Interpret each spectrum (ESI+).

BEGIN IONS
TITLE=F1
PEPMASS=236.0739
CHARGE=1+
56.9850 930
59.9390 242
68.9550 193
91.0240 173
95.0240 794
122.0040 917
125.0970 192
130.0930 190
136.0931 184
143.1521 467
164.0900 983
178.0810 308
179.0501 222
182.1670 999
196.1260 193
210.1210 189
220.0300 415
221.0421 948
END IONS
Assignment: Ion formula probably C12H14NO2S+. A better scan would help confirm this. Some main peaks are unassigned, so the spectrum may be mixed. RT = 84 s

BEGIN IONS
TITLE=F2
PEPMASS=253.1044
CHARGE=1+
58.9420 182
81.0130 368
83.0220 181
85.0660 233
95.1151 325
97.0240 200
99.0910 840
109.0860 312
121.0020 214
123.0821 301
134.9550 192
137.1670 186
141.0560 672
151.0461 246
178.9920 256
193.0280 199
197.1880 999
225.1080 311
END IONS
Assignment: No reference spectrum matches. No confident formula. Mass differences fit CO to 225.1080. RT = 85 s

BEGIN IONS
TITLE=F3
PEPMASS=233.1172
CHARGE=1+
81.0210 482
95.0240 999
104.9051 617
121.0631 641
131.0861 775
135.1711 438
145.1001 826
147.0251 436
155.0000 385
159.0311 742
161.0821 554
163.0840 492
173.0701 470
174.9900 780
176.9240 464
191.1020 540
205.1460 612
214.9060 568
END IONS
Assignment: Ion formula probably C14H17O3+. This ion alone may not settle the call. Some main peaks are unassigned, so the spectrum may be mixed. RT = 87 s

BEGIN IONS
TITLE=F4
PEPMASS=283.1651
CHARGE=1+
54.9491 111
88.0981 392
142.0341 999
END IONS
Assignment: Ion formula probably C14H23N2O4+. A better scan would help confirm this. Some main peaks are unassigned, so the spectrum may be mixed. RT = 84 s

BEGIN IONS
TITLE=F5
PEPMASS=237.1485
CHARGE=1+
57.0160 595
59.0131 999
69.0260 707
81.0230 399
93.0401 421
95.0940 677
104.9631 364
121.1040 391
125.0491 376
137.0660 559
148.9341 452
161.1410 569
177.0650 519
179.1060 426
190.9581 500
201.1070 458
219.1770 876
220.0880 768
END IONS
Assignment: Ion formula C14H21O3+; adduct and structure open. Some main peaks are unassigned, so the spectrum may be mixed. RT = 86 s

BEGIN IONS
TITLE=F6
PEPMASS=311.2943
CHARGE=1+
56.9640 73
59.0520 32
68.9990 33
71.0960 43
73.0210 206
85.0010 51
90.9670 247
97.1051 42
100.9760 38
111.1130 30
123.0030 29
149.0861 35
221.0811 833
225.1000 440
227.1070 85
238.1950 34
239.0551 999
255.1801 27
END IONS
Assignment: Ion formula probably C20H39O2+. Some main peaks are unassigned, so the spectrum may be mixed. RT = 86 s

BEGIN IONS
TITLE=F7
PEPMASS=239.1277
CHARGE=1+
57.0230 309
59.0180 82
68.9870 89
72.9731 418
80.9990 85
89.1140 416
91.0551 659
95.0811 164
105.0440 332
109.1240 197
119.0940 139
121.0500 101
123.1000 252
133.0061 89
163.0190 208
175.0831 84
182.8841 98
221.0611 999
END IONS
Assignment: Ion formula probably C13H19O4+. This ion alone may not settle the call. Some main peaks are unassigned, so the spectrum may be mixed. RT = 86 s

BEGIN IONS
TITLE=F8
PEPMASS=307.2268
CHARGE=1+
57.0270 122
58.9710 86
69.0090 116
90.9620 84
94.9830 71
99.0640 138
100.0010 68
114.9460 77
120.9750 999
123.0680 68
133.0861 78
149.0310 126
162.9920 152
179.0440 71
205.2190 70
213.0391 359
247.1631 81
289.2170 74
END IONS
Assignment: Ion formula probably C19H31O3+. Some main peaks are unassigned, so the spectrum may be mixed. RT = 85 s

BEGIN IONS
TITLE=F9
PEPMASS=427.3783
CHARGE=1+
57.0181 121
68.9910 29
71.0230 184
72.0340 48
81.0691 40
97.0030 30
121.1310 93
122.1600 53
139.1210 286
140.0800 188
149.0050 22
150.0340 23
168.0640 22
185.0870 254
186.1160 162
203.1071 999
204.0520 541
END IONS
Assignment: Ion formula probably C26H51O4+. Some main peaks are unassigned, so the spectrum may be mixed. RT = 86 s

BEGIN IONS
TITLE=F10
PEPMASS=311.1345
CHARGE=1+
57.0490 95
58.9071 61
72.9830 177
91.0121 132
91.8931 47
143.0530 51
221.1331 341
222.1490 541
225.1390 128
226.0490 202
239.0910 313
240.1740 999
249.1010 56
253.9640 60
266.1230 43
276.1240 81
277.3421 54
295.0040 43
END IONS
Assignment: Reads as siloxane background ion. A better scan would help confirm this. RT = 84 s

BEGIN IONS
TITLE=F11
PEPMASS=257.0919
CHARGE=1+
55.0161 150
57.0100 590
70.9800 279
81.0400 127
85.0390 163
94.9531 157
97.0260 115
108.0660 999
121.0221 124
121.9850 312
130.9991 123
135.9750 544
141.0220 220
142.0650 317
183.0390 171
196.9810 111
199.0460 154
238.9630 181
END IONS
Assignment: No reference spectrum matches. No confident formula. RT = 83 s

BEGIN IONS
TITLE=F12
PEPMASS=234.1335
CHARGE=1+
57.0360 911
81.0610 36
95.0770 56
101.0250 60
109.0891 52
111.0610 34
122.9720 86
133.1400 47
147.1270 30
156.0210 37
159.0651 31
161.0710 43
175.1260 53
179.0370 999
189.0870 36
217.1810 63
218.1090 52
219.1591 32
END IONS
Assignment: Ion formula probably C10H20NO5+. Some main peaks are unassigned, so the spectrum may be mixed. RT = 84 s

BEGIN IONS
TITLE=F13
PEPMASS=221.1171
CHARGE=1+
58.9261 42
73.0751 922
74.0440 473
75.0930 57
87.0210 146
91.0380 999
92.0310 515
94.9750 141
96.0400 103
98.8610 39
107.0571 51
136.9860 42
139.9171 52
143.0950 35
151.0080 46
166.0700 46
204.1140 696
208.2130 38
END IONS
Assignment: Ion formula probably C13H17O3+. Some main peaks are unassigned, so the spectrum may be mixed. RT = 86 s

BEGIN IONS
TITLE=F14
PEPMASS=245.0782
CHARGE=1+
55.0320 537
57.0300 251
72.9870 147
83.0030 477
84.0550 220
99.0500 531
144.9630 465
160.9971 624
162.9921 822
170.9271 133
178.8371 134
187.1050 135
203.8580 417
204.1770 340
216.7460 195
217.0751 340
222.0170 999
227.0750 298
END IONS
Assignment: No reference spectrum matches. No confident formula. RT = 85 s

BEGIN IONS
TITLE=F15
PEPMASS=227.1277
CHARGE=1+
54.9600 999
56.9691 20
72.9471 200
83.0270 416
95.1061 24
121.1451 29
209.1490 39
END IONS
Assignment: Ion formula probably C12H19O4+. A better scan would help confirm this. Some main peaks are unassigned, so the spectrum may be mixed. RT = 86 s

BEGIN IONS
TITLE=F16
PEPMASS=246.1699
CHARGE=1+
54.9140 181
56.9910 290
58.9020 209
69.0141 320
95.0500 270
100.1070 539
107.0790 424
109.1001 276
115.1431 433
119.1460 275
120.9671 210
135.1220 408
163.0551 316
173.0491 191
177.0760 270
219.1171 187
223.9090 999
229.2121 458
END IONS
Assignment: Ion formula probably C12H24NO4+. Some main peaks are unassigned, so the spectrum may be mixed. RT = 84 s

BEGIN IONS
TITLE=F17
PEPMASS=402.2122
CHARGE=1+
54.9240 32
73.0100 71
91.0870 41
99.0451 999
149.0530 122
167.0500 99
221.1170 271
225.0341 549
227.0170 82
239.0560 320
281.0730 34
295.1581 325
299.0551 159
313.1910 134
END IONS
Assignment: Reads as siloxane background ion. A better scan would help confirm this. RT = 84 s

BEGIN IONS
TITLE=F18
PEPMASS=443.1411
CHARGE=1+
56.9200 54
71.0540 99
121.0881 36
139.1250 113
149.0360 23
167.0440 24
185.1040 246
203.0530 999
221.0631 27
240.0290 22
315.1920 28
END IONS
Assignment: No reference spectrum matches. Tentative formulas, best first: C17H23N4O10+ (score 0.11, explains 57%). RT = 84 s

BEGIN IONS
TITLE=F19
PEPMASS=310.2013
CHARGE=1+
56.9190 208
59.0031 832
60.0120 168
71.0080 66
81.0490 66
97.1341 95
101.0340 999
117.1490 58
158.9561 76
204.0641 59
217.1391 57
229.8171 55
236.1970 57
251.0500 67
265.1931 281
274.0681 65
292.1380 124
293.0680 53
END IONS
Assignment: Ion formula probably C17H28NO4+. Some main peaks are unassigned, so the spectrum may be mixed. RT = 84 s

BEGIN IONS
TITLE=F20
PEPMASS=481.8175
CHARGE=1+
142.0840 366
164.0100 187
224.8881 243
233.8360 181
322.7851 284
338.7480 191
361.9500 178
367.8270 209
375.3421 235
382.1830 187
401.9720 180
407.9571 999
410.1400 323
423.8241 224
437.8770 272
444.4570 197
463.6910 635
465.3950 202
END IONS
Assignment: Reads as inorganic or metal-containing ion. RT = 84 s

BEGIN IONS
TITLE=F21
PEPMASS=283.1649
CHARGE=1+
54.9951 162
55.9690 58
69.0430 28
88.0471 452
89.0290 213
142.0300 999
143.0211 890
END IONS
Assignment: Ion formula probably C14H23N2O4+. A better scan would help confirm this. RT = 85 s

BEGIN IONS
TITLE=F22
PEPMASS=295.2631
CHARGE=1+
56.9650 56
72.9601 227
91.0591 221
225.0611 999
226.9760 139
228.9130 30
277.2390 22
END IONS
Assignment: Ion formula probably C19H35O2+. This ion alone may not settle the call. Some main peaks are unassigned, so the spectrum may be mixed. RT = 83 s

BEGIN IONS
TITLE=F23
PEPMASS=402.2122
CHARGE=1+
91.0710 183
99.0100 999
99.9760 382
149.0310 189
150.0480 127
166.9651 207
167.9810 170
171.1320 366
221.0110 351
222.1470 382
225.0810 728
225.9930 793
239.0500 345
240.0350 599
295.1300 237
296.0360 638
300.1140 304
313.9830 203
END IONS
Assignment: Reads as siloxane background ion. A better scan would help confirm this. RT = 86 s

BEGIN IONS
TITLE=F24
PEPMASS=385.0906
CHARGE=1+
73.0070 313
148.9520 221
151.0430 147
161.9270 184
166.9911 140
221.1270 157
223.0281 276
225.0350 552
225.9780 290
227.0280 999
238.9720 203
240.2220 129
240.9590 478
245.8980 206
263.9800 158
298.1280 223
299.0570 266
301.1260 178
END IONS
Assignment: Reads as siloxane background ion. A better scan would help confirm this. RT = 84 s

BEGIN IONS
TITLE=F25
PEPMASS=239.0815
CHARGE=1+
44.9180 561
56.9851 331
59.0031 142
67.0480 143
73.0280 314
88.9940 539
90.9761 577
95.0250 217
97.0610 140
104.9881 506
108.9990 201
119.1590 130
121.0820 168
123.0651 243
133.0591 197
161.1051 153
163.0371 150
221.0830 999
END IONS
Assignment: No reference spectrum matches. No confident formula. RT = 84 s

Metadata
Organism or sample type: Homo sapiens
Mass spectrometer: Orbitrap Eclipse
Method: MS/MS in quadrupole linear ion trap
Material: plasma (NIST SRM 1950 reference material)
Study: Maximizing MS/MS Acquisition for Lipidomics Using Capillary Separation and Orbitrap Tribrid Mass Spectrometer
